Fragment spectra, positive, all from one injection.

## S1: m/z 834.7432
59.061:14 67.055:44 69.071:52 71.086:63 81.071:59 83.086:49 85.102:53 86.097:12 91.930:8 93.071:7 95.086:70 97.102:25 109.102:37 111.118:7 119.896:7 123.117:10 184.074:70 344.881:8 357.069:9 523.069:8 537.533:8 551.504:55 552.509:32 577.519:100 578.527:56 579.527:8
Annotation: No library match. No formula scored well. Low-mass fragments fit 123.117 C9H15+, 111.118 C8H15+, 109.102 C8H13+, 97.102 C7H13+, 95.086 C7H11+, 93.071 C7H9+, 86.097 C5H12N+, 85.102 C6H13+, 83.086 C6H11+, 81.071 C6H9+, 71.086 C5H11+, 69.071 C5H9+, 67.055 C5H7+, 59.061 C2H7N2+. Elutes at 1007 s.

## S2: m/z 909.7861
67.055:4[C5H7+] 69.071:3[C5H9+] 71.086:7[C5H11+] 81.071:10[C6H9+] 83.086:8[C6H11+] 85.102:2[C6H13+] 88.113:9 90.977:4 91.928:8 91.934:7 95.086:11[C7H11+] 97.102:4[C7H13+] 101.083:2 101.089:3 102.129:4 109.102:8[C8H13+] 158.964:2 226.953:2 420.866:2 459.371:2[C26H51O6+] 580.242:2 603.537:2 604.551:2 605.557:4[C39H73O4+] 607.569:3 625.522:7[C39H70NaO4+] 627.540:2 909.791:100[precursor]
Annotation: Ion formula probably C57H106NaO6+. Elutes at 1034 s.

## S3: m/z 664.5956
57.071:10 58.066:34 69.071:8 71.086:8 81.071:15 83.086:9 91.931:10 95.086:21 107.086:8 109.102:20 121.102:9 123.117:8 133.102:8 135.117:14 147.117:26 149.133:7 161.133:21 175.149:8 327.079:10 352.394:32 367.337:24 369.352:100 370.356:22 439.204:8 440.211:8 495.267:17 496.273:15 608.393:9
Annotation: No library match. No formula scored well. Low-mass fragments fit 135.117 C10H15+, 133.102 C10H13+, 123.117 C9H15+, 121.102 C9H13+, 109.102 C8H13+, 107.086 C8H11+, 95.086 C7H11+, 83.086 C6H11+, 81.071 C6H9+, 71.086 C5H11+, 69.071 C5H9+, 58.066 C3H8N+, 57.071 C4H9+. Elutes at 1006 s.

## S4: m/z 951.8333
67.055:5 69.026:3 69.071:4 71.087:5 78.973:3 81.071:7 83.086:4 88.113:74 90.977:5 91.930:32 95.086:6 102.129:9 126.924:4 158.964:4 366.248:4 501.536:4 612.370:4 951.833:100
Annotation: Composition C60H112NaO6+; not identified further. This ion alone may not settle the call. Some main peaks are unassigned, so the spectrum may be mixed. Elutes at 1052 s.

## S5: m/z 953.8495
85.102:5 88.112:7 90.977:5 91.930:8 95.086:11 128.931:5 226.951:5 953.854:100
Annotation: Ion formula probably C60H114NaO6+. This ion alone may not settle the call. Elutes at 1067 s.

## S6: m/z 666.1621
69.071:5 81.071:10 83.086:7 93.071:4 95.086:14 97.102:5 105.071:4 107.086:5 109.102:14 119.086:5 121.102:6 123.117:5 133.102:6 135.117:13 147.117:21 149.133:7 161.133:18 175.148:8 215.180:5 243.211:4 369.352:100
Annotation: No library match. No formula scored well. Low-mass fragments fit 135.117 C10H15+, 133.102 C10H13+, 123.117 C9H15+, 121.102 C9H13+, 109.102 C8H13+, 107.086 C8H11+, 95.086 C7H11+, 83.086 C6H11+, 81.071 C6H9+. Elutes at 1016 s.

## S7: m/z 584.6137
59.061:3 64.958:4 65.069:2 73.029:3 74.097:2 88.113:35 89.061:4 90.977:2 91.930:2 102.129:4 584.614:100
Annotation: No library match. Formula candidates: C41H78N+ 0.29. Low-mass fragments fit 102.129 C6H16N+, 89.061 C4H9O2+, 88.113 C5H14N+, 74.097 C4H12N+, 73.029 C3H5O2+, 59.061 C2H7N2+. Elutes at 1029 s.

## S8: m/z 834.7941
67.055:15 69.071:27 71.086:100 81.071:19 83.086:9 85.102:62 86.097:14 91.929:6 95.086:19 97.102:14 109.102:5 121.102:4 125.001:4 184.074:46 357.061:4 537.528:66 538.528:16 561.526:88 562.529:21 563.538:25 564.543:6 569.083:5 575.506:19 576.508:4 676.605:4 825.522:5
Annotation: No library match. No formula scored well. Low-mass fragments fit 109.102 C8H13+, 97.102 C7H13+, 95.086 C7H11+, 86.097 C5H12N+, 85.102 C6H13+, 83.086 C6H11+, 81.071 C6H9+, 71.086 C5H11+, 69.071 C5H9+, 67.055 C5H7+. Elutes at 1021 s.

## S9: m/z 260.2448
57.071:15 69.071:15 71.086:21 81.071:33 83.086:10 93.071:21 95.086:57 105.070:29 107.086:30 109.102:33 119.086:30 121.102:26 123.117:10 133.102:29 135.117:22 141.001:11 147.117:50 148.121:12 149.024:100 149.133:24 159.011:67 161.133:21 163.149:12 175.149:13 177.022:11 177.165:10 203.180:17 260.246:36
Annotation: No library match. No formula scored well. Low-mass fragments fit 57.071 C4H9+. Elutes at 1022 s.

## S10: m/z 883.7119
65.066:1 67.055:10[C5H7+] 69.071:9[C5H9+] 71.086:11[C5H11+] 79.055:3[C6H7+] 81.070:11[C6H9+] 83.086:4[C6H11+] 85.102:8[C6H13+] 88.113:26 91.931:17 93.070:4[C7H9+] 95.086:14[C7H11+] 97.102:3[C7H13+] 109.102:6[C8H13+] 121.101:2[C9H13+] 131.086:2[C10H11+] 135.081:2[C9H11O+] 159.117:2[C12H15+] 184.074:7 207.210:2 470.044:2 561.521:4 599.500:4 692.680:2 883.714:100[precursor]
Annotation: Ion formula probably C54H100KO6+. This ion alone may not settle the call. Estimated probability 0.83. Elutes at 999 s.

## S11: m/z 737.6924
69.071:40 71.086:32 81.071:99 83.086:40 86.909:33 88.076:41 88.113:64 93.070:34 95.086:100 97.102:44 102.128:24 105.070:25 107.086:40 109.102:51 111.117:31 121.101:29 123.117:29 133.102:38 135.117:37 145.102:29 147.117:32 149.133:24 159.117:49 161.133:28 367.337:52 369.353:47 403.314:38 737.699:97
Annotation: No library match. Formula candidates: C49H89N2O2+ 0.35. Low-mass fragments fit 159.117 C12H15+, 133.102 C10H13+, 123.117 C9H15+, 111.117 C8H15+, 109.102 C8H13+, 107.086 C8H11+, 105.070 C8H9+, 102.128 C6H16N+, 97.102 C7H13+, 95.086 C7H11+, 93.070 C7H9+, 88.113 C5H14N+, 88.076 C4H10NO+, 83.086 C6H11+, 81.071 C6H9+, 71.086 C5H11+, 69.071 C5H9+. Elutes at 1020 s.

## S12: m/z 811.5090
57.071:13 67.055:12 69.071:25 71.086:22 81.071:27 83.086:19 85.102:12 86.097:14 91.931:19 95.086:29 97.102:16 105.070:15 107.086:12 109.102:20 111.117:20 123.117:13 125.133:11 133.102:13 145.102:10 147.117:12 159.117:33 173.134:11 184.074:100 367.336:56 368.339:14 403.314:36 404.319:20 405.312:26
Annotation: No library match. No formula scored well. Low-mass fragments fit 173.134 C13H17+, 145.102 C11H13+, 125.133 C9H17+, 123.117 C9H15+, 111.117 C8H15+, 109.102 C8H13+, 107.086 C8H11+, 105.070 C8H9+, 97.102 C7H13+, 95.086 C7H11+, 86.097 C5H12N+, 85.102 C6H13+, 83.086 C6H11+, 81.071 C6H9+, 71.086 C5H11+, 69.071 C5H9+, 67.055 C5H7+, 57.071 C4H9+. Elutes at 1009 s.

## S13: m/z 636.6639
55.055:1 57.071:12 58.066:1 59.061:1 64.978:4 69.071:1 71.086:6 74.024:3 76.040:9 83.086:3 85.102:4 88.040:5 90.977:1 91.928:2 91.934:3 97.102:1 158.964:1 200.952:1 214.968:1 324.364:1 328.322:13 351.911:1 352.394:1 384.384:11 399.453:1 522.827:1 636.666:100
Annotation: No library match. Formula candidates: C42H86NO2+ 0.72. Under C42H86NO2+: peaks explained: 384.384 C24H50NO2+, 352.394 C24H50N+, 328.322 C20H42NO2+, 324.364 C22H46N+, 97.102 C7H13+, 88.040 C3H6NO2+, 85.102 C6H13+, 83.086 C6H11+, 76.040 C2H6NO2+, 74.024 C2H4NO2+, 71.086 C5H11+, 69.071 C5H9+, 58.066 C3H8N+, 57.071 C4H9+, 55.055 C4H7+. Elutes at 1036 s.

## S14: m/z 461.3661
57.071:62[C4H9+] 59.061:19 71.086:95[C5H11+] 85.102:100[C6H13+] 99.117:13[C7H15+] 149.024:79[C8H5O3+]
Annotation: Tentatively CC(C)CCCCCCCCOC(=O)c1ccccc1C(=O)OCCCCCCCC(C)C or a related isomer (C29H48O4, [M+H]+). Estimated probability 0.51. Elutes at 1040 s.
Structure candidates for C29H48O4 [M+H]+, most likely first: CC(C)CCCCCCCCOC(=O)c1ccccc1C(=O)OCCCCCCCC(C)C 0.08; 1-O-decyl 2-O-undecyl benzene-1,2-dicarboxylate, CCCCCCCCCCCOC(=O)c1ccccc1C(=O)OCCCCCCCCCC 0.08; CC(C)CCCCCCCCCCOC(=O)c1ccccc1C(=O)OCCCCCC(C)C 0.05; 1-O-decyl 2-O-(9-methyldecyl) benzene-1,2-dicarboxylate, CCCCCCCCCCOC(=O)c1ccccc1C(=O)OCCCCCCCCC(C)C 0.04; 2-O-(8-methylnonyl) 1-O-undecyl benzene-1,2-dicarboxylate, CCCCCCCCCCCOC(=O)c1ccccc1C(=O)OCCCCCCCC(C)C 0.03; other 0.72

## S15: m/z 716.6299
67.055:4[C5H7+] 69.071:8[C5H9+] 71.086:6[C5H11+] 81.071:14[C6H9+] 83.086:10[C6H11+] 93.071:5[C7H9+] 95.086:20[C7H11+] 97.102:6[C7H13+] 105.071:6[C8H9+] 107.086:8[C8H11+] 109.102:16[C8H13+] 111.117:4[C8H15+] 119.086:6[C9H11+] 121.102:6[C9H13+] 123.117:7[C9H15+] 133.102:6[C10H13+] 135.117:15[C10H15+] 147.117:27[C11H15+] 149.133:9[C11H17+] 161.133:22[C12H17+] 175.148:12[C13H19+] 189.164:5[C14H21+] 203.181:5[C15H23+] 215.179:6[C16H23+] 243.210:5[C18H27+] 369.352:100[C27H45+] 370.356:18
Annotation: A weak lead: CE 22:5, C49H78O2, [M+NH4]+. Estimated probability 0.66. Elutes at 1011 s.

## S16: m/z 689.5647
51.069:5 59.061:6 71.087:6[C5H11+] 80.049:7 81.071:10[C6H9+] 89.060:10 91.058:6 91.933:8 95.086:14[C7H11+] 107.086:7[C8H11+] 109.102:14[C8H13+] 135.117:11[C10H15+] 136.082:7 147.117:10[C11H15+] 149.133:8[C11H17+] 161.132:10[C12H17+] 350.332:7 369.352:100[C27H45+] 647.578:20 648.577:36 689.570:26[precursor]
Annotation: Probably CE 18:1, C45H78O2, as [M+K]+. This scan alone may not settle the call. Estimated probability 0.77. Elutes at 1037 s.

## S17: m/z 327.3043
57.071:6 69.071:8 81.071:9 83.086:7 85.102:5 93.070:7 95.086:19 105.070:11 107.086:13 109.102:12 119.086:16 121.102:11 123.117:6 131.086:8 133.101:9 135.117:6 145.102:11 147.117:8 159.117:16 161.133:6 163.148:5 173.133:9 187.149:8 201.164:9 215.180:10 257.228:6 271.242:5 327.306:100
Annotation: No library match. Formula candidates: C24H39+ 0.82. Under C24H39+: fragments: 271.242 C20H31+, 257.228 C19H29+, 215.180 C16H23+, 201.164 C15H21+, 187.149 C14H19+, 173.133 C13H17+, 163.148 C12H19+, 161.133 C12H17+, 159.117 C12H15+, 147.117 C11H15+, 145.102 C11H13+, 135.117 C10H15+, 133.101 C10H13+, 131.086 C10H11+, 123.117 C9H15+, 121.102 C9H13+, 119.086 C9H11+, 109.102 C8H13+, 107.086 C8H11+, 105.070 C8H9+, 95.086 C7H11+, 93.070 C7H9+, 85.102 C6H13+, 83.086 C6H11+, 81.071 C6H9+, 69.071 C5H9+, 57.071 C4H9+. Mass differences fit C4H8 to 271.242. Elutes at 1020 s.

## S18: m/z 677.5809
69.071:5[C5H9+] 81.071:12[C6H9+] 91.934:4 93.070:5[C7H9+] 95.086:14[C7H11+] 107.086:6[C8H11+] 109.102:7[C8H13+] 121.101:4[C9H13+] 123.117:4[C9H15+] 133.102:6[C10H13+] 145.101:5[C11H13+] 147.117:5[C11H15+] 159.117:14[C12H15+] 161.133:5[C12H17+] 173.133:4[C13H17+] 279.230:9[C16H32NaO2+] 399.363:100 400.367:19 677.586:81[precursor]
Annotation: Ion formula probably C44H78NaO3+. Estimated probability 0.64. Elutes at 1022 s.

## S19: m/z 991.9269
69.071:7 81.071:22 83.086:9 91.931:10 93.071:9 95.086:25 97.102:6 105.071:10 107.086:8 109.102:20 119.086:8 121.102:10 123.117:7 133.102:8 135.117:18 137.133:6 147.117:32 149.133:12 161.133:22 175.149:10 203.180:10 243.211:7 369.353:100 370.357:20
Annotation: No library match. No formula scored well. Low-mass fragments fit 135.117 C10H15+, 133.102 C10H13+, 123.117 C9H15+, 121.102 C9H13+, 119.086 C9H11+, 109.102 C8H13+, 107.086 C8H11+, 105.071 C8H9+, 97.102 C7H13+, 95.086 C7H11+, 93.071 C7H9+, 83.086 C6H11+, 81.071 C6H9+, 69.071 C5H9+. Elutes at 1019 s.

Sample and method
Organism: Homo sapiens
Acquired on: Q-Exactive
Preparation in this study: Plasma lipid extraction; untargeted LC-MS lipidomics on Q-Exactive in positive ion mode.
Method: positive mode LC-MS, Q-Exactive
Material: plasma
Clinical group: normal control
Study: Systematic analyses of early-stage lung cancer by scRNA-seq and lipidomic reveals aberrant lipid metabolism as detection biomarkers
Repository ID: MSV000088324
